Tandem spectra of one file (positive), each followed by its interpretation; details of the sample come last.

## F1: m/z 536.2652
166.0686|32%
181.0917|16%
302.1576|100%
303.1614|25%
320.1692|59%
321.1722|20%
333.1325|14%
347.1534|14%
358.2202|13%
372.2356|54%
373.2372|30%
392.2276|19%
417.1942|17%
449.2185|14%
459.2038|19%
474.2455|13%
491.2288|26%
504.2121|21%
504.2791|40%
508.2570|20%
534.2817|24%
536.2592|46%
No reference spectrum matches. Formula: undetermined. RT = 3.1 min

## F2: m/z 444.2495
189.1039|17%
205.1343|65% (C12H17N2O+)
206.1359|25%
210.0954|43%
219.1477|31% (C13H19N2O+)
297.1965|100% (C19H25N2O+)
297.2357|17%
306.1816|20% (C16H24N3O3+)
311.2113|30% (C20H27N2O+)
315.2077|92% (C19H27N2O2+)
316.2115|41%
317.2119|18%
357.2162|43% (C21H29N2O3+)
388.2300|36%
389.2349|26%
398.2510|22%
399.2347|18%
424.2056|16%
426.2373|25% (C24H32N3O4+)
442.2215|17%
442.3049|70%
444.2522|55% (C24H34N3O5+ (precursor))
Tentative composition C24H34N3O5+. RT = 3.1 min.
Ranked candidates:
  29% COc1ccc2[nH]c(CC3CC(C(C)C)C(CNC(=O)COCC(=O)O)C=C3C)nc2c1 as [M+H]+
  6% Strophanthidin semicarbazide, CC12CCC3C(CCC4(O)CC(O)CCC34C=NNC(N)=O)C1(O)CCC2C1=CC(=O)OC1 as [M+H-H2O]+
  65% something else

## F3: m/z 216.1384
101.0604|9%
103.0546|13% (C8H7+)
105.0698|52% (C8H9+)
106.0727|5%
109.1035|6%
111.0443|12%
112.0747|8% (C6H10NO+)
124.0747|5% (C7H10NO+)
129.0541|11%
138.0888|3%
162.0638|3%
188.1423|15% (C13H18N+)
189.1461|7%
216.1379|100% (C14H18NO+ (precursor))
C14H18NO+; most likely C14H17NO as [M+H]+. No structure assigned. RT = 3.2 min

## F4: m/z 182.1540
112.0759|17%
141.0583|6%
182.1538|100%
Tentative composition C11H20NO+. This ion alone may not settle the call. RT = 3.2 min

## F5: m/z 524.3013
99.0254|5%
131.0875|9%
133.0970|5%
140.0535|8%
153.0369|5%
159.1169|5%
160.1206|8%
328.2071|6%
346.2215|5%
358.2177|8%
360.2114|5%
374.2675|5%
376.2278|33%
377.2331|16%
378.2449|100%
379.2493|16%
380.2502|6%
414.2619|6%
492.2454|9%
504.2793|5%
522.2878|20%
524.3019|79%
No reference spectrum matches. Formula: undetermined. Precursor loses C6H10O4 to 378.2449. Fragments with one fitting formula: 159.1169 C12H15+. RT = 3.2 min

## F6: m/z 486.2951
157.0994|16%
223.1155|31%
227.1166|32% (C14H15N2O+)
253.1354|18%
255.1494|20% (C16H19N2O+)
265.1671|16% (C15H23NO3+•)
268.1439|20% (C16H18N3O+)
270.1703|22% (C14H24NO4+)
271.1749|16%
283.1756|27%
305.1343|24%
373.2089|18%
423.2721|15% (C22H37N3O5+•)
434.2773|16%
440.2882|77% (C26H38N3O3+)
441.2866|23%
458.2993|57% (C26H40N3O4+)
459.3029|19%
468.2842|100% (C27H38N3O4+)
469.2858|31%
484.2786|46%
486.2936|34% (C27H40N3O5+ (precursor))
Tentative composition C27H40N3O5+. RT = 3.2 min

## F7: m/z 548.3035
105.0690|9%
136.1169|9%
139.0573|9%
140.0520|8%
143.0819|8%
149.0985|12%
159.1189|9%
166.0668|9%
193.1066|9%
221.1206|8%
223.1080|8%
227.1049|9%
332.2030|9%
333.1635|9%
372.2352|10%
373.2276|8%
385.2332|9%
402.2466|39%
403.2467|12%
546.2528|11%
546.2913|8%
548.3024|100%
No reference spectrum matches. Formula: undetermined. Precursor loses C6H10O4 to 402.2466. RT = 3.3 min

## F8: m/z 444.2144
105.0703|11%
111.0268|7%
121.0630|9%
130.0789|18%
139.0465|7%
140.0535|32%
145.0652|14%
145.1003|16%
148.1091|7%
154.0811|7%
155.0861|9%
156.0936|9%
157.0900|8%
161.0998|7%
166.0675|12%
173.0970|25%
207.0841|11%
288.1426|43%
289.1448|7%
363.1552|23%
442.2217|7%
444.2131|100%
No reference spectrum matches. Formula: undetermined. Fragments with one fitting formula: 155.0861 C12H11+, 105.0703 C8H9+. RT = 3.3 min

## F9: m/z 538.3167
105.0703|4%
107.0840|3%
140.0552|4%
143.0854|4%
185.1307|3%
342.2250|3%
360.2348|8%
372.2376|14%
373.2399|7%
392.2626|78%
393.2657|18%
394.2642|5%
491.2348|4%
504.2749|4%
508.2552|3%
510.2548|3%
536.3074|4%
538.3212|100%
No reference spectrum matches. Candidate ion formulas, none certain: C29H48NO6S+ 0.11. Fragments with one fitting formula: 105.0703 C8H9+. RT = 3.3 min

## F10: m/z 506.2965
105.0699|4% (C8H9+)
119.0854|3% (C9H11+)
139.0571|4% (C8H11S+)
140.0538|4% (C7H10NS+)
145.1013|4% (C11H13+)
166.0683|3% (C9H12NS+)
340.2104|7%
342.2246|8% (C22H32NS+)
360.2367|65% (C22H34NOS+)
361.2397|11%
362.2361|3% (C18H36NO4S+)
504.2768|3%
506.2958|100% (C28H44NO5S+ (precursor))
Tentative composition C28H44NO5S+. This scan alone may not settle the call. RT = 3.3 min.
Ranked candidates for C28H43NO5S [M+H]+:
  5% CC(=Cc1csc(C)n1)C1CC=C(CCO)CCCC(C)C(O)C(C)C(=O)C(C)(C)CCC(=O)O1
  3% CC(=Cc1csc(C)n1)C1CC=CCCCCCC(C)C(=O)C(C)C(O)C(C)(C)C(O)CC(=O)O1 (in silico)
  3% CC(=Cc1csc(C)n1)C1CC=C(CO)CCCC(C)C(C)C(C)C(=O)C(C)(C)C(O)CC(=O)O1
  89% something else

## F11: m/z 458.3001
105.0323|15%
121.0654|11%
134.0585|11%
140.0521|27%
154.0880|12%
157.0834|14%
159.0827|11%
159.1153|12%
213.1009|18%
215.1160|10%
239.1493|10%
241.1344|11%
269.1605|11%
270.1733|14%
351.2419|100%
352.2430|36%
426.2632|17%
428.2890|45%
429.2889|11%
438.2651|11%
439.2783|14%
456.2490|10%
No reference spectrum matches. Formula: undetermined. Precursor loses CH2O to 428.2890. Fragments with one fitting formula: 121.0654 C8H9O+. RT = 3.4 min

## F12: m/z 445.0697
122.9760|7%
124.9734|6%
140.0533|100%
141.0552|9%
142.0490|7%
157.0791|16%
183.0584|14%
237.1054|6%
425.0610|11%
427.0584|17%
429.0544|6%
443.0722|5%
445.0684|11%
Tentative composition C17H26Cl3N2O3S+. What was isolated is the M+2 isotope of that ion. RT = 3.4 min

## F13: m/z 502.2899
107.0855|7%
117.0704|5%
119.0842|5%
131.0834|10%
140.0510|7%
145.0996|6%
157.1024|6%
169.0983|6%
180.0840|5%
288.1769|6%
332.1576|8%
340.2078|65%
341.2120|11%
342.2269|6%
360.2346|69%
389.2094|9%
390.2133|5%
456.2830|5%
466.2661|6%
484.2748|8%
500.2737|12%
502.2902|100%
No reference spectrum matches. Formula: undetermined. Fragments with one fitting formula: 117.0704 C9H9+, 107.0855 C8H11+. RT = 3.4 min

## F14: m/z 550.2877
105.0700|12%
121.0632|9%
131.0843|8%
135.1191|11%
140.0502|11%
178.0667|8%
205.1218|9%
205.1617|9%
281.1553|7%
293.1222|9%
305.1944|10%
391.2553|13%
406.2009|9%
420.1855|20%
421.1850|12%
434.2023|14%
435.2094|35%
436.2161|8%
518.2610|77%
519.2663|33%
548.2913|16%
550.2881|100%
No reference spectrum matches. Formula: undetermined. Precursor loses CH4O to 518.2610. Fragments with one fitting formula: 105.0700 C8H9+. RT = 3.4 min

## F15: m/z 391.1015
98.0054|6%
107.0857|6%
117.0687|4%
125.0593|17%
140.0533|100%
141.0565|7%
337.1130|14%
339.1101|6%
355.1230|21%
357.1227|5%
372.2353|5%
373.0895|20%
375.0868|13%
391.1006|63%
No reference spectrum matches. Formula: undetermined. Precursor loses H2O to 373.0895, HCl to 355.1230. Fragments with one fitting formula: 107.0857 C8H11+. RT = 3.5 min

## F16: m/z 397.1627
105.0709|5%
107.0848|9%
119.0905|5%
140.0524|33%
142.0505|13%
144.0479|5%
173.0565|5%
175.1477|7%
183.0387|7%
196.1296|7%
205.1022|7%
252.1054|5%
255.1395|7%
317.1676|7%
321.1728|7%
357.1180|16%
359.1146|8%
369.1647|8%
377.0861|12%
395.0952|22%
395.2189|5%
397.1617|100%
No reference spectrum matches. Formula: undetermined. Fragments with one fitting formula: 142.0505 C6H8NO3+, 107.0848 C8H11+. RT = 3.5 min

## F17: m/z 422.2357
152.0528|38% (C8H10NS+)
153.0602|16% (C8H11NS+•)
154.0674|17% (C8H12NS+)
178.0673|13% (C10H12NS+)
182.0623|18% (C9H12NOS+)
194.0627|34% (C10H12NOS+)
208.0787|73% (C11H14NOS+)
232.0782|20% (C13H14NOS+)
236.0731|31% (C12H14NO2S+)
268.1007|23% (C13H18NO3S+)
336.1768|16% (C22H26NS+)
352.1732|20% (C22H26NOS+)
354.1902|36% (C22H28NOS+)
370.1844|32% (C22H28NO2S+)
372.1985|65% (C22H30NO2S+)
373.2023|15%
386.2142|19% (C23H32NO2S+)
402.2097|18%
404.2260|100% (C23H34NO3S+)
405.2283|24%
406.2254|14%
422.2348|21% (C23H36NO4S+ (precursor))
Tentative composition C23H36NO4S+. RT = 3.6 min

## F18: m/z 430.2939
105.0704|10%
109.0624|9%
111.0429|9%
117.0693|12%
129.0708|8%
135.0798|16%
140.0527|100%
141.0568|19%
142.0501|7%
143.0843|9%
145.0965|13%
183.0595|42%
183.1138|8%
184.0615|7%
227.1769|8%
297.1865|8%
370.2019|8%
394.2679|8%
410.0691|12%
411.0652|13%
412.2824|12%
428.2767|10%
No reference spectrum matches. Formula: undetermined. Precursor loses H2O to 412.2824. Fragments with one fitting formula: 145.0965 C6H13N2O2+, 142.0501 C6H8NO3+, 129.0708 C10H9+, 117.0693 C9H9+, 105.0704 C8H9+. RT = 3.6 min

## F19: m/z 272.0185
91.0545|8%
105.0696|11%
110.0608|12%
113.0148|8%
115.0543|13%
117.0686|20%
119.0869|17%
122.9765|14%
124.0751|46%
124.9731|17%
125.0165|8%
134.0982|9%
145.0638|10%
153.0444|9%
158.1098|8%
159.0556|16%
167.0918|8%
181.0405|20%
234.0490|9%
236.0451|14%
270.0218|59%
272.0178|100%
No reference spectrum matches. Formula: undetermined. RT = 3.7 min

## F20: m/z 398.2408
105.0673|3%
129.0666|4%
140.0558|3%
158.1017|4%
195.1144|3%
202.1208|5% (C11H17NNaO+)
206.1150|5% (C10H17NNaO2+)
207.1112|5% (C9H16N2NaO2+)
225.1608|5%
284.1455|4%
363.0691|4%
398.2411|100% (C21H33N3NaO3+ (precursor))
Tentatively CC(C)(C)C(=O)Nc1cc(NC(=O)C(C)(C)C)cc(NC(=O)C(C)(C)C)c1 (C21H33N3O3, [M+Na]+). Likely class: Benzene and substituted derivatives. This ion alone may not settle the call. RT = 3.7 min

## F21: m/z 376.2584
109.1046|2%
125.0699|4% (C6H9N2O+)
126.0535|2%
161.0942|3% (C9H11N3+•)
208.1414|5%
209.1298|17% (C11H17N2O2+)
210.1139|3%
218.1283|6% (C12H16N3O+)
274.1957|3%
275.1730|10%
292.2014|11% (C16H26N3O2+)
293.1890|4%
294.1945|3% (C19H24N3+)
302.1864|10% (C17H24N3O2+)
321.1457|3%
374.2187|4%
376.2592|100% (C21H34N3O3+ (precursor))
Tentatively CC(C)(C)C(=O)Nc1cc(NC(=O)C(C)(C)C)cc(NC(=O)C(C)(C)C)c1 (C21H33N3O3, [M+H]+). Likely class: Benzene and substituted derivatives. RT = 3.7 min.
Ranked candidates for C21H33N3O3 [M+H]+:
  69% CC(C)(C)C(=O)Nc1cc(NC(=O)C(C)(C)C)cc(NC(=O)C(C)(C)C)c1
  31% something else

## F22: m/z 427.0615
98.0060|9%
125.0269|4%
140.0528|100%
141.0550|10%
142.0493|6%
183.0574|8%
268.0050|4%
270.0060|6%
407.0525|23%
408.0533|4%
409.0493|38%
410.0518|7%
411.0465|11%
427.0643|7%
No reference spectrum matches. Candidate ion formulas, none certain: C17H16FN2O8S+ 0.23. Precursor loses H2O to 409.0493. Fragments with one fitting formula: 142.0493 C6H8NO3+. RT = 3.7 min

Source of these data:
Organism or sample type: Cyanobacteria
Acquired on: maXis
Study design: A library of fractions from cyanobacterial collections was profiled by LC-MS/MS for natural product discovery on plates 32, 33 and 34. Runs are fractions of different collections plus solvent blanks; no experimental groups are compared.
Study: Cyanobacteria Plate 32 33 34
MassIVE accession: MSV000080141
